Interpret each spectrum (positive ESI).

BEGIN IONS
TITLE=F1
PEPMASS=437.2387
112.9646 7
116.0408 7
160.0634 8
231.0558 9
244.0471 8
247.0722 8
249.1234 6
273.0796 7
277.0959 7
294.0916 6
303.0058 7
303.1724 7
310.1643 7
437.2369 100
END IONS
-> Ion formula C18H38NaO10+; adduct and structure open. This ion alone may not settle the call. tR 152 s.

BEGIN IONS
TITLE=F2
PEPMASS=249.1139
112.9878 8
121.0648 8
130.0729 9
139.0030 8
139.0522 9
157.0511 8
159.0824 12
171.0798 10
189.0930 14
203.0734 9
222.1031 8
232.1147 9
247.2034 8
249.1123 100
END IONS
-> Neutral losses: C2H4O2 to 189.0930. Ion formula probably C14H17O4+. This scan alone may not settle the call. tR 159 s.

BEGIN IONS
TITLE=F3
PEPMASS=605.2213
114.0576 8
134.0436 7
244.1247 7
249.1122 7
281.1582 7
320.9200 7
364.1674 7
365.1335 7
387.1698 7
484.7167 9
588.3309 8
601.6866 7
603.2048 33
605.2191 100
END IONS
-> Ion formula probably C28H38NaO13+. tR 160 s.
Candidates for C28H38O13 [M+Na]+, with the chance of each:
  0.11 Lyoniresinol 9'-glucoside, COc1cc(C2c3c(cc(OC)c(O)c3OC)CC(CO)C2COC2OC(CO)C(O)C(O)C2O)cc(OC)c1O
  0.89 none of these

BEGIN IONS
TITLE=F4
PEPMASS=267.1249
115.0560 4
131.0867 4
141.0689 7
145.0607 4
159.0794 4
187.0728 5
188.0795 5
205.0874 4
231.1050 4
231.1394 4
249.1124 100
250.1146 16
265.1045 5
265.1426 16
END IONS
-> Neutral losses: H2O to 249.1124. Ion formula probably C14H19O5+. This scan alone may not settle the call. tR 160 s.

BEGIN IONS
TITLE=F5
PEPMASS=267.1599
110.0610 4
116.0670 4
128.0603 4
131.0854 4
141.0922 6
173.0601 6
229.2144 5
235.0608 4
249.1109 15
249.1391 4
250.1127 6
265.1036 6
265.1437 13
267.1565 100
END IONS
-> Ion formula probably C15H23O4+. This scan alone may not settle the call. tR 166 s.

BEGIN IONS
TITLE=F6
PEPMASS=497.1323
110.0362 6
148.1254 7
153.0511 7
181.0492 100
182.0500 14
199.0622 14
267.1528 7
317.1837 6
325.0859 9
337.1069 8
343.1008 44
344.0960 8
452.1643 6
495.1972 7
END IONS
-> C22H25O13+; most likely C22H24O13 as [M+H]+. No structure assigned. This scan alone may not settle the call. tR 172 s.

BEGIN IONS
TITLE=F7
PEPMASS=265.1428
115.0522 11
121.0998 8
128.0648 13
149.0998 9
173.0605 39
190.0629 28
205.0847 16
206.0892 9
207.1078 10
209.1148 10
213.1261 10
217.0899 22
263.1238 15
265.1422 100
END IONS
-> Ion formula probably C15H21O4+. tR 179 s.

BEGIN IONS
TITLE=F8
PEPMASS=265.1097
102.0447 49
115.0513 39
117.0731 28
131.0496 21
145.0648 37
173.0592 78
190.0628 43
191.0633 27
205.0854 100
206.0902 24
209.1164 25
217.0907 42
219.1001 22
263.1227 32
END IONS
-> Ion formula probably C14H17O5+. tR 180 s.

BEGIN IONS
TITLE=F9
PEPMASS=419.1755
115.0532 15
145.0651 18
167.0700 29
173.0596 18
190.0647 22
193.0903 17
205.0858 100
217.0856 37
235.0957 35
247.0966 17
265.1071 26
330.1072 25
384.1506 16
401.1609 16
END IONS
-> Likely metal adduct ion. tR 180 s.

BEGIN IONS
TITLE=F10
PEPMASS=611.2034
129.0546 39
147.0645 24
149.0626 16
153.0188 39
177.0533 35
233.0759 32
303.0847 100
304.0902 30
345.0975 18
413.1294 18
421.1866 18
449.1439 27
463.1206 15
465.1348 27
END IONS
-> Likely Neohesperidin, COc1ccc(C2CC(=O)c3c(O)cc(OC4OC(CO)C(O)C(O)C4OC4OC(C)C(O)C(O)C4O)cc3O2)cc1O or a close isomer (C28H34O15, [M+H]+). Likely class: Flavonoids. tR 182 s.
Candidates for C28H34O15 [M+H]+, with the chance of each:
  0.10 Hesperidin, COc1ccc(C2CC(=O)c3c(O)cc(OC4OC(COC5OC(C)C(O)C(O)C5O)C(O)C(O)C4O)cc3O2)cc1O
  0.07 COc1ccc(C2CC(=O)c3c(O)cc(OC4OC(C)C(O)C(O)C4OC4OC(CO)C(O)C(O)C4O)cc3O2)cc1O
  0.05 Neohesperidin, COc1ccc(C2CC(=O)c3c(O)cc(OC4OC(CO)C(O)C(O)C4OC4OC(C)C(O)C(O)C4O)cc3O2)cc1O
  0.04 COc1cc(C2CC(=O)c3c(O)cc(OC4OC(CO)C(O)C(O)C4OC4OC(C)C(O)C(O)C4O)cc3O2)ccc1O
  0.74 none of these

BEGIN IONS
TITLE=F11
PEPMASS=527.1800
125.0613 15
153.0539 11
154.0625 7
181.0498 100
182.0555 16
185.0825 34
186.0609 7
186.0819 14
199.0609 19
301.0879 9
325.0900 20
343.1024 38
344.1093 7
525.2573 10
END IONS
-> Ion formula probably C24H31O13+. tR 183 s.
Candidates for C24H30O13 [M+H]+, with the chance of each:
  0.31 COc1cc(C(=O)OCC2OC(Oc3cc(OC)c(OC)c(OC)c3)C(O)C(O)C2O)cc(OC)c1O
  0.69 none of these

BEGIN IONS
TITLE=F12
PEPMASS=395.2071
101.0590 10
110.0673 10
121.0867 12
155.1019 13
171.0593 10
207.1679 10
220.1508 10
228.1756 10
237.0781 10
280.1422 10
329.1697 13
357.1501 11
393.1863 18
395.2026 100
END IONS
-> Ion formula probably C19H32NaO7+. This ion alone may not settle the call. tR 184 s.

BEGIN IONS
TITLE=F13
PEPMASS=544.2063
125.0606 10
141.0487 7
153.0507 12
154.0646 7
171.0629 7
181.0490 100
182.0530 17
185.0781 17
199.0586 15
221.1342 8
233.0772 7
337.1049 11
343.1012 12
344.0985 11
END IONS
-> Ion formula probably C24H34NO13+. This scan alone may not settle the call. tR 192 s.
Candidates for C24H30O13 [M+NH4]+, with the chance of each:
  0.15 COc1cc(C(=O)OCC2OC(Oc3cc(OC)c(OC)c(OC)c3)C(O)C(O)C2O)cc(OC)c1O
  0.85 none of these

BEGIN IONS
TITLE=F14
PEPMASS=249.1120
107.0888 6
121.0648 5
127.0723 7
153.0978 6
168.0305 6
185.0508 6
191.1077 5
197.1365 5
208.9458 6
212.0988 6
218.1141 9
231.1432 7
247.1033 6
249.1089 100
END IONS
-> Ion formula C12H18NaO4+; adduct and structure open. This ion alone may not settle the call. tR 217 s.

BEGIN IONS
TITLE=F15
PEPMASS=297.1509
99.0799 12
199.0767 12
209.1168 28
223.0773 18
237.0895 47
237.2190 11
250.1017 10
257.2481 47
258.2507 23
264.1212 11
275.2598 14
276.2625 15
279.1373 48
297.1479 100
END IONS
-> Neutral losses: H2O to 279.1373. Ion formula probably C19H21O3+. tR 224 s.

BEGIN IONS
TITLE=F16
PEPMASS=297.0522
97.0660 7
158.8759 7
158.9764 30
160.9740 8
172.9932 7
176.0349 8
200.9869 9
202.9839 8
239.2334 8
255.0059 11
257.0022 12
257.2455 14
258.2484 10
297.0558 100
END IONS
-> Neutral losses: C3H6 to 255.0059. Ion formula probably C14H15Cl2N2O+. This scan alone may not settle the call. tR 229 s.

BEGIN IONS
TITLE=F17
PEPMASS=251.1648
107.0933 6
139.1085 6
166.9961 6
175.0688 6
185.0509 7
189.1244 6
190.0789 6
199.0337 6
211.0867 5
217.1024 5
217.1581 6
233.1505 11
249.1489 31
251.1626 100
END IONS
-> Ion formula probably C15H23O3+. This scan alone may not settle the call. tR 230 s.

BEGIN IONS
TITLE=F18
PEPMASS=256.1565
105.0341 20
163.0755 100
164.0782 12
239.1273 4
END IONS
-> C13H22NO4+; most likely C13H18O4 as [M+NH4]+. No structure assigned. This scan alone may not settle the call. tR 237 s.

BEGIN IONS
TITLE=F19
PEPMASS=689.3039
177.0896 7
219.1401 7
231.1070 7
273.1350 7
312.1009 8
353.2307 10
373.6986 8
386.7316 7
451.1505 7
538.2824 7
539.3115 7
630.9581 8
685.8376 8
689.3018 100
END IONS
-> Ion formula probably C30H50NaO16+. This ion alone may not settle the call. tR 246 s.

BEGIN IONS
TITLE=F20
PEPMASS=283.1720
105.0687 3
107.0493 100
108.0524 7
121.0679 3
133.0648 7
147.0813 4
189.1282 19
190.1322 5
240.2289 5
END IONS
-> Ion formula probably C19H23O2+. tR 255 s.

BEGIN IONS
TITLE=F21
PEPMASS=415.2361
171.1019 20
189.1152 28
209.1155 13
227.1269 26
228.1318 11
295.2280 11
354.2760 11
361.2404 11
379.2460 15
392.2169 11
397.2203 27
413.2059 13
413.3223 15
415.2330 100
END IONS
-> Ion formula probably C21H35O8+. May be an in-source fragment. tR 257 s.

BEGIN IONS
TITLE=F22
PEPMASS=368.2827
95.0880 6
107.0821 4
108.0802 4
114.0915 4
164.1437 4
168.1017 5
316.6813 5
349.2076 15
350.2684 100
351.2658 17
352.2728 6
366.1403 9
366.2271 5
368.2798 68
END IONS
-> Neutral losses: H2O to 350.2684. Ion formula probably C21H38NO4+. tR 276 s.

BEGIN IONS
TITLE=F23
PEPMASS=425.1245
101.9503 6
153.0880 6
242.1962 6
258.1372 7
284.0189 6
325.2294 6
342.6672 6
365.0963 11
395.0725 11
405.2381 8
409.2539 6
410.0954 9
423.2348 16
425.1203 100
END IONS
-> Ion formula probably C21H22NaO8+. This scan alone may not settle the call. tR 279 s.

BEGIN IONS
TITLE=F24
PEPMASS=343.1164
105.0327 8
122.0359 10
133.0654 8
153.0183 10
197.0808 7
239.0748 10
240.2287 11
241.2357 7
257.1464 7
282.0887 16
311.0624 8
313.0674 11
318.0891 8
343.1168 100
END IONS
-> Ion formula probably C19H19O6+. tR 281 s.

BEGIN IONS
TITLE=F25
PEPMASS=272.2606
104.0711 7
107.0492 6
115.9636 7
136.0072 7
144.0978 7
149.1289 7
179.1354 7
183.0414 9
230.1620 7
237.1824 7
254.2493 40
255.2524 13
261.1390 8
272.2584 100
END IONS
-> Neutral losses: H2O to 254.2493. Ion formula probably C16H34NO2+. tR 284 s.

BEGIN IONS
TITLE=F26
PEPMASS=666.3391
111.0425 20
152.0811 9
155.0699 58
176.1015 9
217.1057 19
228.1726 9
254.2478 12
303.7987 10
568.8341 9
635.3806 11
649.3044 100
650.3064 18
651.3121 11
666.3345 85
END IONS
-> C30H52NO15+; most likely C30H48O15 as [M+NH4]+. No structure assigned. This scan alone may not settle the call. tR 285 s.
Candidates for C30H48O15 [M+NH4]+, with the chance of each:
  0.15 O=C1CCCCC(=O)OCCOCCOC(=O)CCCCC(=O)OCCOCCOC(=O)CCCCC(=O)OCCOCCO1 (in silico)
  0.85 none of these

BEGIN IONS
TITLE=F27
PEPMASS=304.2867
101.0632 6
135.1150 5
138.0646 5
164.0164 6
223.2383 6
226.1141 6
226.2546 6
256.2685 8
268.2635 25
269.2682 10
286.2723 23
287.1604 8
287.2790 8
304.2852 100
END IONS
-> Neutral losses: 2 H2O to 268.2635. Ion formula probably C17H38NO3+. tR 293 s.

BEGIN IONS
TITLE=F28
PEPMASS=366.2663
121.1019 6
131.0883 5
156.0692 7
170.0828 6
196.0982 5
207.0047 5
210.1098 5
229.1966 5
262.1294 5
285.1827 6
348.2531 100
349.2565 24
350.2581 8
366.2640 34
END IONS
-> Neutral losses: H2O to 348.2531. Ion formula probably C21H36NO4+. This scan alone may not settle the call. tR 295 s.

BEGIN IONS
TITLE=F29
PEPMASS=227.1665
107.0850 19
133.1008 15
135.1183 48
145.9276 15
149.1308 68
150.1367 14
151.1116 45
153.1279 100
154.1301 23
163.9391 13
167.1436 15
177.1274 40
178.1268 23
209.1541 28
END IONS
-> Neutral losses: H2O to 209.1541, C2H4O2 to 167.1436. [M+H]+ of C13H22O3; a weak lead is Methyl dihydrojasmonate, CCCCCC1C(=O)CCC1CC(=O)OC or something close to it. tR 307 s.
Candidates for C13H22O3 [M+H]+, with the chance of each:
  0.11 Methyl dihydrojasmonate, CCCCCC1C(=O)CCC1CC(=O)OC
  0.89 none of these

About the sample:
Species: Homo sapiens
MS platform: maXis
Material: skin swab
Title: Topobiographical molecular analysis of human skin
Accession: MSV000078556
